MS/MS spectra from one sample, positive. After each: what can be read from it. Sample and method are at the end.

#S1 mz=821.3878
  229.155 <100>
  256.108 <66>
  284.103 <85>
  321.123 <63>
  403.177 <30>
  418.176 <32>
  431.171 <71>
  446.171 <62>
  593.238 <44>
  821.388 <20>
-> No formula scored well. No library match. Retention time: 7.2 min.

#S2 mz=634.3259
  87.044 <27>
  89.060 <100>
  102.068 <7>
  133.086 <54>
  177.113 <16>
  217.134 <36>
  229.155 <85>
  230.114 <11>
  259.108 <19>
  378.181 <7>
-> By mass alone: 133.086 C6H13O3+, 89.060 C4H9O2+, 87.044 C4H7O2+. Often a marker: 133.086 (polyethylene glycol unit), 89.060 (polyethylene glycol unit); isomers are possible. No formula scored well. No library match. Retention time: 7.3 min.

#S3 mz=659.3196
  89.060 <16>
  133.086 <9>
  159.056 <7> <C9H7N2O+>
  187.050 <100> <C10H7N2O2+>
  217.134 <12> <C13H17N2O+>
  229.155 <52> <C11H21N2O3+>
  256.108 <5> <C14H14N3O2+>
  284.104 <10> <C15H14N3O3+>
  403.177 <36>
  431.171 <11> <C24H23N4O4+>
-> Best ion formula, uncertain: C35H43N6O7+. Retention time: 7.2 min.

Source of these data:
Organism: Escherichia coli
Acquired on: Orbitrap ID-X
Medium: LB
Extract: XAD resin
Method: Orbitrap ID-X LC-MS/MS
Title: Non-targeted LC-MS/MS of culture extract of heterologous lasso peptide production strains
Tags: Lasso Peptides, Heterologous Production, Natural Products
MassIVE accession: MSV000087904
